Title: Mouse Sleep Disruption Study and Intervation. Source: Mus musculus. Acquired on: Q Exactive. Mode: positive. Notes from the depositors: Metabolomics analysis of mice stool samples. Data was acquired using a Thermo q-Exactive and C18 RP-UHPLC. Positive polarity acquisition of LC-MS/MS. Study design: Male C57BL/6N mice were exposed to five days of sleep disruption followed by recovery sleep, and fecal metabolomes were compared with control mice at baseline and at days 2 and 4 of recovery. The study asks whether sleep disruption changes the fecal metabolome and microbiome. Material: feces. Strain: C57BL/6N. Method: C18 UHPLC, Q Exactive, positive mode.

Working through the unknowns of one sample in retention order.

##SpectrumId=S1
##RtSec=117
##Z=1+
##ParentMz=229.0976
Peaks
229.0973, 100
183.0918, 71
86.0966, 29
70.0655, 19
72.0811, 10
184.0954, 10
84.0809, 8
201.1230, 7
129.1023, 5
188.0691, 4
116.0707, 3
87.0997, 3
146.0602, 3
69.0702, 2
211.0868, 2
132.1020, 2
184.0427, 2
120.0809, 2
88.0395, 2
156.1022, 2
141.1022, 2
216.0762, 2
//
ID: Tentative composition C13H13N2O2+. Estimated probability 0.76.
Possible structures for C13H12N2O2 [M+H]+ (probability): CC1=NC(C(=O)O)Cc2c1[nH]c1ccccc21 (0.32); none of these (0.68)
Annotated peaks: 70.0655 C4H8N+ (C9H5NO2 lost); 183.0918 C12H11N2+ (CH2O2 lost); 229.0973 C13H13N2O2+ precursor

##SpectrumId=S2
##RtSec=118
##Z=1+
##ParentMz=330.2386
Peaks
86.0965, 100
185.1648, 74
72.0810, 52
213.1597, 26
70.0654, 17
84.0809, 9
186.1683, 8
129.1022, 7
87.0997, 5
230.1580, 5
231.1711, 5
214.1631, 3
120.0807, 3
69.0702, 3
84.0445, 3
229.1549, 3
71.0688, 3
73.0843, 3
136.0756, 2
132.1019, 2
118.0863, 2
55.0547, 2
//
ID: Ion C16H32N3O4+, likely [M+H]+ of C16H31N3O4; structure open. Estimated probability 1.00.
Possible structures for C16H31N3O4 [M+H]+ (probability): Leu-Val-Val, CC(C)CC(N)C(=O)NC(C(=O)NC(C(=O)O)C(C)C)C(C)C (0.11); Ile-Val-Val, CCC(C)C(N)C(=O)NC(C(=O)NC(C(=O)O)C(C)C)C(C)C (0.05); Val-Ile-Val, CCC(C)C(NC(=O)C(N)C(C)C)C(=O)NC(C(=O)O)C(C)C (0.05); Val-Leu-Val, CC(C)CC(NC(=O)C(N)C(C)C)C(=O)NC(C(=O)O)C(C)C (0.03); none of these (0.76)
Annotated peaks: 70.0654 C4H8N+; 72.0810 C4H10N+; 84.0809 C5H10N+; 86.0965 C5H12N+; 185.1648 C10H21N2O+ (C6H11NO3 lost); 213.1597 C11H21N2O2+ (C5H11NO2 lost); 231.1711 C11H23N2O3+ (C5H9NO lost)

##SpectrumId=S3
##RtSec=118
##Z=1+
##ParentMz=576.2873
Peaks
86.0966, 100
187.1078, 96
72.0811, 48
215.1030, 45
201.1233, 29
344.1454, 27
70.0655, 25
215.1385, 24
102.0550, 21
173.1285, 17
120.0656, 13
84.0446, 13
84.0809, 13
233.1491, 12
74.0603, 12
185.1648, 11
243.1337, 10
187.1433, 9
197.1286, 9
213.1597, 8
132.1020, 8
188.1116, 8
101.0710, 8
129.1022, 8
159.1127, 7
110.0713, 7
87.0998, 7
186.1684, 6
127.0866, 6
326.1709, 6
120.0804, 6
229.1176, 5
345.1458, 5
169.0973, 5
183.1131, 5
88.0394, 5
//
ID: Ion C24H42N5O11+, likely [M+H]+ of C24H41N5O11; structure open. Estimated probability 0.85.
Possible structures for C24H41N5O11 [M+H]+ (probability): CC(C)CC(NC(=O)C(CCC(=O)O)NC(=O)C(NC(=O)C(N)CC(=O)O)C(C)C)C(=O)NC(C(=O)O)C(C)O (in silico) (0.11); none of these (0.89)
Annotated peaks: 70.0655 C4H8N+; 72.0811 C4H10N+; 74.0603 C3H8NO+; 84.0446 C4H6NO+; 84.0809 C5H10N+; 86.0966 C5H12N+; 88.0394 C3H6NO2+; 101.0710 C4H9N2O+; 102.0550 C4H8NO2+; 110.0713 C5H8N3+; 127.0866 C6H11N2O+; 132.1020 C6H14NO2+; 159.1127 C7H15N2O2+; 169.0973 C8H13N2O2+; 173.1285 C8H17N2O2+; 183.1131 C9H15N2O2+; 185.1648 C10H21N2O+; 187.1078 C8H15N2O3+; 187.1433 C9H19N2O2+; 197.1286 C10H17N2O2+; 201.1233 C9H17N2O3+; 213.1597 C11H21N2O2+; 215.1030 C9H15N2O4+; 215.1385 C10H19N2O3+; 229.1176 C10H17N2O4+; 233.1491 C10H21N2O4+; 243.1337 C11H19N2O4+; 326.1709 C15H24N3O5+; 344.1454 C14H22N3O7+

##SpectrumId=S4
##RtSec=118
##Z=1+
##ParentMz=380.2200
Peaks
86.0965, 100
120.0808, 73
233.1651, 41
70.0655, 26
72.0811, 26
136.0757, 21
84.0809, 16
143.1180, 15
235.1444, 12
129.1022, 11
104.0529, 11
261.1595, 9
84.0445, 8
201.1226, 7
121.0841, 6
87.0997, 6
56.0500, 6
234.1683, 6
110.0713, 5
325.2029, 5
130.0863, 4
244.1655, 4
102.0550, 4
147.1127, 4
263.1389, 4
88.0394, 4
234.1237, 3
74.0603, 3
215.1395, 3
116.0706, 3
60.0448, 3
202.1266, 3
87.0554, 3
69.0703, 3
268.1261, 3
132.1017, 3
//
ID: [M+H]+ of C19H29N3O5; a weak lead is Leu-Phe-Thr, CC(C)CC(N)C(=O)NC(Cc1ccccc1)C(=O)NC(C(=O)O)C(C)O or something close to it. Estimated probability 0.52.
Possible structures for C19H29N3O5 [M+H]+ (probability): Ile-Phe-Thr, CCC(C)C(N)C(=O)NC(Cc1ccccc1)C(=O)NC(C(=O)O)C(C)O (0.11); Leu-Phe-Thr, CC(C)CC(N)C(=O)NC(Cc1ccccc1)C(=O)NC(C(=O)O)C(C)O (0.10); none of these (0.79)
Annotated peaks: 56.0500 C3H6N+; 70.0655 C4H8N+; 72.0811 C4H10N+; 84.0445 C4H6NO+; 84.0809 C5H10N+; 86.0965 C5H12N+; 102.0550 C4H8NO2+; 110.0713 C5H8N3+; 130.0863 C6H12NO2+; 136.0757 C8H10NO+; 143.1180 C7H15N2O+; 147.1127 C6H15N2O2+; 201.1226 C9H17N2O3+ (C10H13NO2 lost); 233.1651 C14H21N2O+ (C5H9NO4 lost); 235.1444 C13H19N2O2+ (C6H11NO3 lost); 244.1655 C11H22N3O3+ (C8H8O2 lost); 261.1595 C15H21N2O2+ (C4H9NO3 lost); 325.2029 C18H29O5+ (CHN3 lost)

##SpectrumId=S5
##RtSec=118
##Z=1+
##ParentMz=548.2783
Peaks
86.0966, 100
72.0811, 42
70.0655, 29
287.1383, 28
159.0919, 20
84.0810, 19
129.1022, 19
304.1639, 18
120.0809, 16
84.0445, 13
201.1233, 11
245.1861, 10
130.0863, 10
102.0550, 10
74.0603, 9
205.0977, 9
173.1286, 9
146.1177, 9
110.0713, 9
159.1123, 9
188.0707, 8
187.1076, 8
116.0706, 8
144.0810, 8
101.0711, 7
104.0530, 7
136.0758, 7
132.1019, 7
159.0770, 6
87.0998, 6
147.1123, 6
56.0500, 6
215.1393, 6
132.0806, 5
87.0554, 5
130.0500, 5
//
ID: Low-mass fragments fit 159.0919 C10H11N2+, 147.1123 C6H15N2O2+, 144.0810 C10H10N+, 136.0758 C8H10NO+, 132.0806 C9H10N+, 116.0706 C5H10NO2+, 102.0550 C4H8NO2+, 101.0711 C4H9N2O+, 87.0554 C3H7N2O+, 86.0966 C5H12N+, 84.0810 C5H10N+, 84.0445 C4H6NO+, 74.0603 C3H8NO+, 72.0811 C4H10N+, 70.0655 C4H8N+, 56.0500 C3H6N+. Often a marker: 159.0919 (tryptophan immonium), 86.0966 (leucine or isoleucine immonium), 84.0810 (lysine or pipecolate immonium); isomers are possible.

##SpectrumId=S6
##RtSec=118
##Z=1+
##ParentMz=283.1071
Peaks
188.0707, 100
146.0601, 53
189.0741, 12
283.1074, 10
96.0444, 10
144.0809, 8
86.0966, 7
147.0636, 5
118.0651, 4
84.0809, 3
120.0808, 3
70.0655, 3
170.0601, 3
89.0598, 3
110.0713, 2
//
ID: Tentative composition C16H15N2O3+. A better scan would help confirm this. Estimated probability 0.87.
Possible structures for C16H15N2O3 [M]+ (probability): O=C(O)C(Cc1c[nH]c2ccccc12)[n+]1cccc(O)c1 (in silico) (0.18); none of these (0.82)
Annotated peaks: 96.0444 C5H6NO+ (C11H9NO2 lost); 118.0651 C8H8N+ (C8H7NO3 lost); 144.0809 C10H10N+ (C6H5NO3 lost); 146.0601 C9H8NO+ (C7H7NO2 lost); 188.0707 C11H10NO2+ (C5H5NO lost); 283.1074 C16H15N2O3+ precursor

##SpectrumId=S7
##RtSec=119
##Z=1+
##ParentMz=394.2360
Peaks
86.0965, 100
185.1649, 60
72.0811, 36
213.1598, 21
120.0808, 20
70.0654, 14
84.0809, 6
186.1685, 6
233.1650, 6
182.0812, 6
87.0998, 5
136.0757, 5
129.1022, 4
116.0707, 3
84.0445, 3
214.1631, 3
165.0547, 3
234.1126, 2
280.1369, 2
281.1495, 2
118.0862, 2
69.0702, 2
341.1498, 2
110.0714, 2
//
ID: Ion C20H32N3O5+, likely [M+H]+ of C20H31N3O5; structure open. Estimated probability 0.99.
Possible structures for C20H31N3O5 [M+H]+ (probability): Ile-Val-Tyr, CCC(C)C(N)C(=O)NC(C(=O)NC(Cc1ccc(O)cc1)C(=O)O)C(C)C (0.06); Val-Ile-Tyr, CCC(C)C(NC(=O)C(N)C(C)C)C(=O)NC(Cc1ccc(O)cc1)C(=O)O (0.05); none of these (0.89)
Annotated peaks: 70.0654 C4H8N+; 72.0811 C4H10N+; 84.0809 C5H10N+; 86.0965 C5H12N+; 136.0757 C8H10NO+; 182.0812 C9H12NO3+; 185.1649 C10H21N2O+; 213.1598 C11H21N2O2+ (C9H11NO3 lost); 233.1650 C14H21N2O+ (C6H11NO4 lost)

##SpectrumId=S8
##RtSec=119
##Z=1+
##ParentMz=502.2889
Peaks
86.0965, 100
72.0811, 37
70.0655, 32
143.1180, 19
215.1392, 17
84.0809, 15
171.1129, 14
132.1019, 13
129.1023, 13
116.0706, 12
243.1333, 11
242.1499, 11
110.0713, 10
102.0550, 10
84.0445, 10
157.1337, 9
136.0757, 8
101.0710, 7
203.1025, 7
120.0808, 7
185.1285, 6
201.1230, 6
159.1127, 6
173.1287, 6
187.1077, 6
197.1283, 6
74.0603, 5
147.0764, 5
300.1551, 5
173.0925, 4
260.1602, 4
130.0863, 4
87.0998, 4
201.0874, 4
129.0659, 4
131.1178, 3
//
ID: Tentative composition C22H40N5O8+. Estimated probability 0.68.
Annotated peaks: 70.0655 C4H8N+; 72.0811 C4H10N+; 74.0603 C3H8NO+; 84.0445 C4H6NO+; 84.0809 C5H10N+; 86.0965 C5H12N+; 101.0710 C4H9N2O+; 102.0550 C4H8NO2+; 110.0713 C5H8N3+; 116.0706 C5H10NO2+; 130.0863 C6H12NO2+; 132.1019 C6H14NO2+; 136.0757 C8H10NO+; 143.1180 C7H15N2O+; 147.0764 C5H11N2O3+; 157.1337 C8H17N2O+; 159.1127 C7H15N2O2+; 171.1129 C8H15N2O2+; 173.0925 C7H13N2O3+; 173.1287 C8H17N2O2+; 185.1285 C9H17N2O2+; 187.1077 C8H15N2O3+; 197.1283 C10H17N2O2+; 201.1230 C9H17N2O3+; 203.1025 C8H15N2O4+; 215.1392 C10H19N2O3+; 242.1499 C11H20N3O3+; 243.1333 C11H19N2O4+; 260.1602 C11H22N3O4+; 300.1551 C13H22N3O5+
